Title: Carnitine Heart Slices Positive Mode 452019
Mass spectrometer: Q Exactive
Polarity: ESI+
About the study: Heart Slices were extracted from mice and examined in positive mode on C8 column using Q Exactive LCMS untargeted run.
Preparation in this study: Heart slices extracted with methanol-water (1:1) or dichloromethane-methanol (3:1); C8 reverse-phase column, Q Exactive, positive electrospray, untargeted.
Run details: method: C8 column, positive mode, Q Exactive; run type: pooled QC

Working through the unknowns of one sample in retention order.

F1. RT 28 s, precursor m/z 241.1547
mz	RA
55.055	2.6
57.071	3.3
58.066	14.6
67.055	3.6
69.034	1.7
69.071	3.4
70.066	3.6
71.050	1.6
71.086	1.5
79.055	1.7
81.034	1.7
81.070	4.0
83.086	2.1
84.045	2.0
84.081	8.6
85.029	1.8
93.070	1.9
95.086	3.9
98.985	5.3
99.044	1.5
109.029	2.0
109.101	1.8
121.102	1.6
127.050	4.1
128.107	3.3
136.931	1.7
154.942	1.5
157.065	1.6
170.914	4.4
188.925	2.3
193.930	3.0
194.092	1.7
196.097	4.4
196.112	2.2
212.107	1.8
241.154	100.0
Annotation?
Ion formula probably C12H21N2O3+. A better scan would help confirm this.
Assigned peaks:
  m/z 55.055 C4H7+
  m/z 57.071 C4H9+
  m/z 58.066 C3H8N+
  m/z 67.055 C5H7+
  m/z 69.034 C4H5O+
  m/z 69.071 C5H9+
  m/z 70.066 C4H8N+
  m/z 71.050 C4H7O+
  m/z 71.086 C5H11+
  m/z 79.055 C6H7+
  m/z 81.034 C5H5O+
  m/z 81.070 C6H9+
  m/z 83.086 C6H11+
  m/z 84.045 C4H6NO+
  m/z 84.081 C5H10N+
  m/z 85.029 C4H5O2+
  m/z 93.070 C7H9+
  m/z 95.086 C7H11+
  m/z 99.044 C5H7O2+
  m/z 109.029 C6H5O2+
  m/z 109.101 C8H13+
  m/z 121.102 C9H13+
  m/z 127.050 C5H7N2O2+
  m/z 128.107 C7H14NO+
  m/z 196.097 C10H14NO3+ loss of C2H7N
  m/z 241.154 precursor

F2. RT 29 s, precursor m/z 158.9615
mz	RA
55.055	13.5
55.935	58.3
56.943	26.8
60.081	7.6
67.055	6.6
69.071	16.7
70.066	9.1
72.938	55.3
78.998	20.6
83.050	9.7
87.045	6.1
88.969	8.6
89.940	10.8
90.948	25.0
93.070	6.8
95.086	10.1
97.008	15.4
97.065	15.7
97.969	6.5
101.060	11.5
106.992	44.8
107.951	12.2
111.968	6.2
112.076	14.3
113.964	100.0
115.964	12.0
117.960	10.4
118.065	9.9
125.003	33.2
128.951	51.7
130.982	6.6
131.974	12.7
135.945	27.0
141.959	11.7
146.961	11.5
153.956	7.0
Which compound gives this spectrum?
Reads as inorganic or metal-containing ion.

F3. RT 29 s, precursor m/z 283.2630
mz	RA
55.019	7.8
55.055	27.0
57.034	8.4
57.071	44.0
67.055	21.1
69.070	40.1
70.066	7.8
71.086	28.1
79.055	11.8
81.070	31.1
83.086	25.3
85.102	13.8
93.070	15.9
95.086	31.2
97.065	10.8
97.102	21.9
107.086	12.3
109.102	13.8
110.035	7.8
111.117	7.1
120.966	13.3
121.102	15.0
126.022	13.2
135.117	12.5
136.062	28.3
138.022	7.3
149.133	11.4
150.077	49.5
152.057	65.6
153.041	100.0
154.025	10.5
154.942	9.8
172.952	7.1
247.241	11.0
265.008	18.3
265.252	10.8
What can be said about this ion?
Composition C18H35O2+; not identified further.
Assigned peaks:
  m/z 55.019 C3H3O+
  m/z 55.055 C4H7+
  m/z 57.034 C3H5O+
  m/z 57.071 C4H9+
  m/z 67.055 C5H7+
  m/z 69.070 C5H9+
  m/z 71.086 C5H11+
  m/z 79.055 C6H7+
  m/z 81.070 C6H9+
  m/z 83.086 C6H11+
  m/z 85.102 C6H13+
  m/z 93.070 C7H9+
  m/z 95.086 C7H11+
  m/z 97.065 C6H9O+
  m/z 97.102 C7H13+
  m/z 107.086 C8H11+
  m/z 109.102 C8H13+
  m/z 111.117 C8H15+
  m/z 121.102 C9H13+
  m/z 135.117 C10H15+
  m/z 149.133 C11H17+
  m/z 265.252 C18H33O+ loss of H2O

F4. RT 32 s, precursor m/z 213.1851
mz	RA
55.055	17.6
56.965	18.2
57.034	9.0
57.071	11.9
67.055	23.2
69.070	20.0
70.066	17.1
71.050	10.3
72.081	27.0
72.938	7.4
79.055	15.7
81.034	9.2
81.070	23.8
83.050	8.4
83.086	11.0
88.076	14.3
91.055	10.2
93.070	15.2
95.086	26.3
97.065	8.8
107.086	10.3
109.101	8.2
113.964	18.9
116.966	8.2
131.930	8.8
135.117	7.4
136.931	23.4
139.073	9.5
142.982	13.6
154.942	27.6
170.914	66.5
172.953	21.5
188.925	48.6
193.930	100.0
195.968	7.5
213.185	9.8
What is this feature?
Low-mass fragments fit 109.101 C8H13+, 97.065 C6H9O+, 95.086 C7H11+, 83.086 C6H11+, 83.050 C5H7O+, 81.070 C6H9+, 71.050 C4H7O+, 69.070 C5H9+, 67.055 C5H7+, 57.071 C4H9+, 57.034 C3H5O+, 55.055 C4H7+.

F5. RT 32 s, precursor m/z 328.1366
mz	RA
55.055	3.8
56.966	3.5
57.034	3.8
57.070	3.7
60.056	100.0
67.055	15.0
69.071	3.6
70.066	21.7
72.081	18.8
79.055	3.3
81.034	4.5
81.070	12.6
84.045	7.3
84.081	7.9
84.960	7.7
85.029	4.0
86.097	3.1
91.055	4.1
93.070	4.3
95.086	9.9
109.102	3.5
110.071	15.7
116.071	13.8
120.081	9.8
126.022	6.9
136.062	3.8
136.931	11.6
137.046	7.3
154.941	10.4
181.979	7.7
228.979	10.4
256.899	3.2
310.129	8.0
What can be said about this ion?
Low-mass fragments fit 137.046 C5H5N4O+, 120.081 C8H10N+, 116.071 C5H10NO2+, 110.071 C5H8N3+, 95.086 C7H11+, 84.081 C5H10N+, 84.045 C4H6NO+, 81.070 C6H9+, 72.081 C4H10N+, 70.066 C4H8N+, 67.055 C5H7+. Often a marker: 110.071 (histidine immonium), 70.066 (proline immonium); isomers are possible.

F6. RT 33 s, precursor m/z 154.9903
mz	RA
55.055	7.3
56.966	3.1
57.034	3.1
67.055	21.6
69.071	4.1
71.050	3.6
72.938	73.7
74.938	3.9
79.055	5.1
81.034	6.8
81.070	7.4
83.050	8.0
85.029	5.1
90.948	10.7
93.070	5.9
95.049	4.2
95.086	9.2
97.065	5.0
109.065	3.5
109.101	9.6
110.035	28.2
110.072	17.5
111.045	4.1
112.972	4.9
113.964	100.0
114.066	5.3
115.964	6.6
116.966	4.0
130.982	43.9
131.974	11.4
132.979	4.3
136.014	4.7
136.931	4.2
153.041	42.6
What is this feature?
Probably not a sample metabolite as such: iron adduct ion, FeC4H7N2O+. A better scan would help confirm this.

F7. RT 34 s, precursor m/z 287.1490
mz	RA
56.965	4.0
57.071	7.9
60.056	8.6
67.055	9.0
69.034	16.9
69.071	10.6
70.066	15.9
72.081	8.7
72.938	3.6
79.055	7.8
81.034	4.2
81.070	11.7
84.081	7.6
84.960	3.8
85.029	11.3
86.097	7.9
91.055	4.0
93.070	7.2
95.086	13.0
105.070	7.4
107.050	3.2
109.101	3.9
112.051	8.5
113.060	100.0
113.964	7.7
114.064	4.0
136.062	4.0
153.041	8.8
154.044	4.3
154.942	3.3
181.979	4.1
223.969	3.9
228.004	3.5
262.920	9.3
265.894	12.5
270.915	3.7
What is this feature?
Low-mass fragments fit 113.060 C6H9O2+, 112.051 C4H6N3O+, 105.070 C8H9+, 95.086 C7H11+, 93.070 C7H9+, 86.097 C5H12N+, 85.029 C4H5O2+, 84.081 C5H10N+, 81.070 C6H9+, 79.055 C6H7+, 72.081 C4H10N+, 70.066 C4H8N+, 69.071 C5H9+, 69.034 C4H5O+, 67.055 C5H7+, 57.071 C4H9+. Often a marker: 70.066 (proline immonium); isomers are possible.

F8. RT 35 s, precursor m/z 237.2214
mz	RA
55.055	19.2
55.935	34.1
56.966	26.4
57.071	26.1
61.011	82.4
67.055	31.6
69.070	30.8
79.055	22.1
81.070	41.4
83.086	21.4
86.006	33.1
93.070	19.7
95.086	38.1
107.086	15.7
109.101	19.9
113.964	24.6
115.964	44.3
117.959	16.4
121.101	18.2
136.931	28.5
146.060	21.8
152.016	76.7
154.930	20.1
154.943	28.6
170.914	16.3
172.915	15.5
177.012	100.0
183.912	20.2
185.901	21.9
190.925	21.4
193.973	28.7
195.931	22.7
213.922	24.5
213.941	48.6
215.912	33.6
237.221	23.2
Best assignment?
Ion formula probably C16H29O+. Much of the strong signal is not assigned to this ion.

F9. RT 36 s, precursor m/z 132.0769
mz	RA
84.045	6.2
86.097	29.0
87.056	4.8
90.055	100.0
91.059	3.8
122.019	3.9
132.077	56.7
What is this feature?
Likely Creatine, CN(CC(=O)O)C(=N)N (C4H9N3O2, [M+H]+). Likely class: Carboxylic acids and derivatives.
Structure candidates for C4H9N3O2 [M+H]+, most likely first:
  0.88 Creatine, CN(CC(=O)O)C(=N)N
  0.12 something else
Assigned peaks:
  m/z 87.056 C3H7N2O+ loss of CH3NO
  m/z 90.055 C3H8NO2+ loss of CH2N2
  m/z 132.077 precursor

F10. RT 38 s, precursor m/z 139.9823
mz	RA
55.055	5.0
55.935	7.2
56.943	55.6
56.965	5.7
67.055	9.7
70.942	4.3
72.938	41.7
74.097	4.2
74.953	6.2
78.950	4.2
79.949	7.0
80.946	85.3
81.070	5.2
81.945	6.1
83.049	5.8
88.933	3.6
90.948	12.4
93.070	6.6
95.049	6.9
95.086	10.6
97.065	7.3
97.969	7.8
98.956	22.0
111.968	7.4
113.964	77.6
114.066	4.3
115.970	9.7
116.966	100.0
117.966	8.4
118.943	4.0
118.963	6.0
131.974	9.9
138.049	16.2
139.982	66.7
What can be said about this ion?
Reads as inorganic or metal-containing ion.

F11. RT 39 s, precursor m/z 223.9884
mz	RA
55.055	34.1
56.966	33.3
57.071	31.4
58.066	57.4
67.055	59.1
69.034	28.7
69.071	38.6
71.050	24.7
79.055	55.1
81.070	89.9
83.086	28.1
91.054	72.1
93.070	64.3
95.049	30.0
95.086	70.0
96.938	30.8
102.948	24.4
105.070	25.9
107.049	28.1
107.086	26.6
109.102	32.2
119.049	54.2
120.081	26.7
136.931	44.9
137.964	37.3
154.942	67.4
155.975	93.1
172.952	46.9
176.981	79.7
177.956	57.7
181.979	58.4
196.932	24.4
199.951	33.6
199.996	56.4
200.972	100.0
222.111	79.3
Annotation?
Reads as inorganic or metal-containing ion. A better scan would help confirm this.

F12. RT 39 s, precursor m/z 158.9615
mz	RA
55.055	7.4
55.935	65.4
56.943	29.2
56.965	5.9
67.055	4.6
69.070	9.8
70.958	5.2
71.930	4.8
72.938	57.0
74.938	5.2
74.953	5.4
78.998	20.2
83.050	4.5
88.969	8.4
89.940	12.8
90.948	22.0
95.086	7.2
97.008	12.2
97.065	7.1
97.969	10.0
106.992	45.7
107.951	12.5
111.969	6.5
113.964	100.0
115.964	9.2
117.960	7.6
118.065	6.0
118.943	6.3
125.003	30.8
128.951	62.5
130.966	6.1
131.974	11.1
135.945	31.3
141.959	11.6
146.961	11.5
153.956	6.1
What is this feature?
Reads as inorganic or metal-containing ion.

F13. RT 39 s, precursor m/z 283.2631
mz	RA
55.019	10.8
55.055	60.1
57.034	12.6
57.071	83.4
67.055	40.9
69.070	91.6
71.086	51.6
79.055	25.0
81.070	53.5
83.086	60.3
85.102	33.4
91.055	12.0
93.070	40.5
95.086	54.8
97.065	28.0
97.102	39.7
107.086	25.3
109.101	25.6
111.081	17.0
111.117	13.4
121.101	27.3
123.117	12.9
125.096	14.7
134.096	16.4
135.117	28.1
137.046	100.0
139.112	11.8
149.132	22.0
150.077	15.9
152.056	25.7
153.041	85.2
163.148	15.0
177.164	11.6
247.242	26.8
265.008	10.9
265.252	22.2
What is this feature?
Composition C18H35O2+; not identified further.
Assigned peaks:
  m/z 55.019 C3H3O+
  m/z 55.055 C4H7+
  m/z 57.034 C3H5O+
  m/z 57.071 C4H9+
  m/z 67.055 C5H7+
  m/z 69.070 C5H9+
  m/z 71.086 C5H11+
  m/z 79.055 C6H7+
  m/z 81.070 C6H9+
  m/z 83.086 C6H11+
  m/z 85.102 C6H13+
  m/z 91.055 C7H7+
  m/z 93.070 C7H9+
  m/z 95.086 C7H11+
  m/z 97.065 C6H9O+
  m/z 97.102 C7H13+
  m/z 107.086 C8H11+
  m/z 109.101 C8H13+
  m/z 111.081 C7H11O+
  m/z 111.117 C8H15+
  m/z 121.101 C9H13+
  m/z 123.117 C9H15+
  m/z 125.096 C8H13O+
  m/z 135.117 C10H15+
  m/z 139.112 C9H15O+
  m/z 149.132 C11H17+
  m/z 247.242 C18H31+ loss of 2 H2O
  m/z 265.252 C18H33O+ loss of H2O

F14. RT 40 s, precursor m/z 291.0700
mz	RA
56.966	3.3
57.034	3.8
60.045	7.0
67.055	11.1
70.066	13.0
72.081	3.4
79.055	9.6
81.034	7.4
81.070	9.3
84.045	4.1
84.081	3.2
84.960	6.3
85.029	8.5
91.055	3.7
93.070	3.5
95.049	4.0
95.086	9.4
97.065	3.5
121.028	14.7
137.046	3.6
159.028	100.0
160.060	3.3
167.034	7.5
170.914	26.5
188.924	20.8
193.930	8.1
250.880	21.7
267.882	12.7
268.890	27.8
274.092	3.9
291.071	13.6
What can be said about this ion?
Tentatively Inosine, O=c1nc[nH]c2c1ncn2C1OC(CO)C(O)C1O (C10H12N4O5, [M+Na]+).
Structure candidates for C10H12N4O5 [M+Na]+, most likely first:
  0.57 Inosine, O=c1nc[nH]c2c1ncn2C1OC(CO)C(O)C1O
  0.03 2-(hydroxymethyl)-5-(2-hydroxypurin-9-yl)oxolane-3,4-diol, O=c1nc2c(c[nH]1)ncn2C1OC(CO)C(O)C1O
  0.40 something else
Assigned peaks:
  m/z 60.045 C2H6NO+
  m/z 67.055 C5H7+
  m/z 70.066 C4H8N+
  m/z 79.055 C6H7+
  m/z 81.034 C5H5O+
  m/z 81.070 C6H9+
  m/z 84.045 C4H6NO+
  m/z 85.029 C4H5O2+
  m/z 95.086 C7H11+
  m/z 121.028 C7H5O2+
  m/z 159.028 C5H4N4NaO+
  m/z 291.071 precursor

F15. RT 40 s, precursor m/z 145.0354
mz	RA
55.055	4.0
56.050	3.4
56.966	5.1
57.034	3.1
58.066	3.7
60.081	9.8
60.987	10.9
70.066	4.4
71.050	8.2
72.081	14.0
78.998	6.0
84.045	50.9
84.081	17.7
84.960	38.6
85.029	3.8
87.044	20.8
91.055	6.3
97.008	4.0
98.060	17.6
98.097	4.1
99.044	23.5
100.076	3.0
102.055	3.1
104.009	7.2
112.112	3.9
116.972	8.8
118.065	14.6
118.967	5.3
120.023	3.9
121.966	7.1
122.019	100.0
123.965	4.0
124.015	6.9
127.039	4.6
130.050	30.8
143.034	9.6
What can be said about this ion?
Low-mass fragments fit 99.044 C5H7O2+, 87.044 C4H7O2+.

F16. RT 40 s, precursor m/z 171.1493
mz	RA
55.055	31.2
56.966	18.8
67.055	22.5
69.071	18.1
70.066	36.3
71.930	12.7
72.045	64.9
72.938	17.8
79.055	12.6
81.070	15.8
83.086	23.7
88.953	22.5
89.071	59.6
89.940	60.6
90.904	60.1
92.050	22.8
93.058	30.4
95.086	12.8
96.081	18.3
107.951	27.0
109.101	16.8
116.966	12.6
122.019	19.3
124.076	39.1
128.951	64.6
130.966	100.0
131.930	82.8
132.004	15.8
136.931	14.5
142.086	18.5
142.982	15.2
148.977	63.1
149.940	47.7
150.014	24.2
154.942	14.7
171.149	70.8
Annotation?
Ion formula probably C9H19N2O+. This spectrum alone may not be enough to confirm it. Much of the strong signal is not assigned to this ion.
